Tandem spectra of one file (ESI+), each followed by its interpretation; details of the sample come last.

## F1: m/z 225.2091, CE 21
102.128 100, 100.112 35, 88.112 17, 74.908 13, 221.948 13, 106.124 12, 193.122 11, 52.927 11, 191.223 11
No annotation. The spectrum may be mixed. tR 3.3 min.

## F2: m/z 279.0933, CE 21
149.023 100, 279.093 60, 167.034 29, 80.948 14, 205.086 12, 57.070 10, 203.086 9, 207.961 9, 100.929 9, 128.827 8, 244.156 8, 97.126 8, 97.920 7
Best ion formula, uncertain: C18H16OP+. This spectrum alone may not be enough to confirm it. Much of the strong signal is not assigned to this ion. The spectrum may be mixed. tR 3.4 min.

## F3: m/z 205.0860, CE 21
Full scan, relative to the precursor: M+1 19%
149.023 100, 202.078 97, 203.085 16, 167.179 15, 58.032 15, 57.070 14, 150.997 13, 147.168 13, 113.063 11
Tentatively Monobutyl phthalate, CCCCOC(=O)c1ccccc1C(=O)O or a related isomer (C12H14O4, [M+H-H2O]+). tR 3.4 min.

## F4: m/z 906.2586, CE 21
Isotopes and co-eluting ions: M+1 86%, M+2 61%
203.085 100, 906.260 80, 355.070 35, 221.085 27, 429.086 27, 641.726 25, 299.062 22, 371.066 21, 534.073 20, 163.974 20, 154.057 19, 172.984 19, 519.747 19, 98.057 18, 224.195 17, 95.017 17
Reads as siloxane background ion. This scan alone may not settle the call. Estimated probability 0.93. tR 3.5 min.

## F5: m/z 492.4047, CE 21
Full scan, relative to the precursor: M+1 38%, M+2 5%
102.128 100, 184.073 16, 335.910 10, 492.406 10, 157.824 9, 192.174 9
Best ion formula, uncertain: C30H54NO4+. This scan alone may not settle the call. Estimated probability 0.72. tR 3.4 min.
Annotated peaks: 102.128 = C6H16N+; 184.073 = C9H12O4+•; 192.174 = C13H22N+; 492.406 = precursor

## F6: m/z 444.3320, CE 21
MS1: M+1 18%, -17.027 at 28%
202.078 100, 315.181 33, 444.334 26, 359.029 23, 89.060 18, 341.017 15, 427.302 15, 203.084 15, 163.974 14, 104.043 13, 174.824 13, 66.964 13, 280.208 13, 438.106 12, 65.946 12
Best ion formula, uncertain: C24H46NO6+. This scan alone may not settle the call. tR 3.4 min.

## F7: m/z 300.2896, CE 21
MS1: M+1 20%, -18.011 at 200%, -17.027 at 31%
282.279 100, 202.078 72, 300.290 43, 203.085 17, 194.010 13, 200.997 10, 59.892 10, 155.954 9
Best ion formula, uncertain: C18H38NO2+. tR 3.4 min.

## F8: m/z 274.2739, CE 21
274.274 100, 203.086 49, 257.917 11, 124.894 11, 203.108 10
Best ion formula, uncertain: C16H36NO2+. The spectrum may be mixed. tR 3.4 min.

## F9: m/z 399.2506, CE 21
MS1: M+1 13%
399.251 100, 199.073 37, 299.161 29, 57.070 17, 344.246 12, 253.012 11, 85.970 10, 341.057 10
[M+H]+ of C18H39O7P; best candidate, uncertain: Tri(butoxyethyl)phosphate, CCCCOCCOP(=O)(OCCOCCCC)OCCOCCCC. Likely class: Organic phosphoric acids and derivatives. Estimated probability 0.61. tR 3.3 min.
Annotated peaks: 57.070 = C4H9+; 199.073 = C6H16O5P+; 299.161 = C12H28O6P+; 399.251 = precursor
Structure candidates for C18H39O7P [M+H]+, most likely first: Tri(butoxyethyl)phosphate, CCCCOCCOP(=O)(OCCOCCCC)OCCOCCCC 0.66; tris[1-(2-methylpropoxy)ethyl] phosphate, CC(C)COC(C)OP(=O)(OC(C)OCC(C)C)OC(C)OCC(C)C 0.08; tris(1-propoxypropyl) phosphate, CCCOC(CC)OP(=O)(OC(CC)OCCC)OC(CC)OCCC 0.07; none of these 0.19

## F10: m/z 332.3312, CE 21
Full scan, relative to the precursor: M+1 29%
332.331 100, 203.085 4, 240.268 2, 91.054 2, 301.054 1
Ion formula C23H42N+; adduct and structure open. tR 3.4 min.

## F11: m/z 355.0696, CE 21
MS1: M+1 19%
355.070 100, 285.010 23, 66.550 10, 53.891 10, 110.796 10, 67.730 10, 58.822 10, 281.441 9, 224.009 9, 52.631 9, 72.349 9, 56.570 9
Reads as siloxane background ion. This scan alone may not settle the call. Estimated probability 0.93. tR 3.4 min.

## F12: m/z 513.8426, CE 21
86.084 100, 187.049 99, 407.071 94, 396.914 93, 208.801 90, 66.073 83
Reads as inorganic or metal-containing ion. This scan alone may not settle the call. Estimated probability 0.78. tR 3.4 min.

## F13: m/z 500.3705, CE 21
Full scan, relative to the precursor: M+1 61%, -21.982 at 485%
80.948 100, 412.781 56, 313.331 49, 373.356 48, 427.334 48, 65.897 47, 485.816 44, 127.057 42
Best ion formula, uncertain: C29H51NNaO4+. Another ion of the same compound would help confirm this. Much of the strong signal is not assigned to this ion. tR 3.3 min.

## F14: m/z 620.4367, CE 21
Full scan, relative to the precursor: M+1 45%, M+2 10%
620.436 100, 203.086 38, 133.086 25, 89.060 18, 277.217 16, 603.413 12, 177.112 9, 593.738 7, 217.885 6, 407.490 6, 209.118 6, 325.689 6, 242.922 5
Best ion formula, uncertain: C32H62NO10+. Estimated probability 0.54. tR 3.3 min.
Annotated peaks: 89.060 = C4H9O2+; 133.086 = C6H13O3+; 177.112 = C8H17O4+; 203.086 = C16H11+; 209.118 = C12H17O3+; 277.217 = C18H29O2+; 620.436 = precursor

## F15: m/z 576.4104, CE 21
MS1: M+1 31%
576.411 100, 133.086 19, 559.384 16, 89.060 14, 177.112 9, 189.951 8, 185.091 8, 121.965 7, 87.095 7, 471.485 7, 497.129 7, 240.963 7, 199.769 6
C30H58NO9+; most likely C30H54O9 as [M+NH4]+. No structure assigned. Likely class: Benzene and substituted derivatives. This scan alone may not settle the call. Estimated probability 0.92. tR 3.4 min.
Annotated peaks: 89.060 = C4H9O2+; 133.086 = C6H13O3+; 177.112 = C8H17O4+; 559.384 = C30H55O9+; 576.411 = precursor
Structure candidates for C30H54O9 [M+NH4]+, most likely first: Anapoe-X-114, CC(C)(C)CC(C)(C)c1ccc(OCCOCCOCCOCCOCCOCCOCCOCCO)cc1 0.44; none of these 0.56

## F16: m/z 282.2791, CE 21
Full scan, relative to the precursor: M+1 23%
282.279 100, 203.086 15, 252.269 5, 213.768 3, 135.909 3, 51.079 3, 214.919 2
Ion formula C18H36NO+; adduct and structure open. This scan alone may not settle the call. tR 3.3 min.

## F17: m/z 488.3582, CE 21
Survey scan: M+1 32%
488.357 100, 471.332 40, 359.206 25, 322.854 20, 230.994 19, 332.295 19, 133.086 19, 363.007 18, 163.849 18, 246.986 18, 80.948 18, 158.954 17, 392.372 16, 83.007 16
Best ion formula, uncertain: C26H50NO7+. This scan alone may not settle the call. tR 3.3 min.

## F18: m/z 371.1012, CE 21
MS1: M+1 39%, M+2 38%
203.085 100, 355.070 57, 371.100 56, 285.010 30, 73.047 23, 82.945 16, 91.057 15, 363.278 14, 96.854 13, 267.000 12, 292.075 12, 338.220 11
Reads as siloxane background ion. Estimated probability 0.95. tR 3.3 min.

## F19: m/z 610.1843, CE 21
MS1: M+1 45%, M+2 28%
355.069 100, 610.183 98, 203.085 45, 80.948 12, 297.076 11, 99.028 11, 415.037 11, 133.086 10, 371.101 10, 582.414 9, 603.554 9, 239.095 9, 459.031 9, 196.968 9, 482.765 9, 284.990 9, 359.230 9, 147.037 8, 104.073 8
Reads as siloxane background ion. This scan alone may not settle the call. Estimated probability 0.93. tR 3.4 min.

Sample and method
Source: Homo sapiens; human cytomegalovirus
Instrument: Thermo Orbitrap Exploris 240
Preparation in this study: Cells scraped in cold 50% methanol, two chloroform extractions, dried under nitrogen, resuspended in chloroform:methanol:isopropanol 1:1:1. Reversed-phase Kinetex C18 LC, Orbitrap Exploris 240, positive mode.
This injection: treatment: HCMV infection with vehicle (water); method: positive mode, reversed phase C18; material: cultured primary fibroblast cells; time: 72 hours post infection; strain: primary human foreskin fibroblasts (HFF)
Title: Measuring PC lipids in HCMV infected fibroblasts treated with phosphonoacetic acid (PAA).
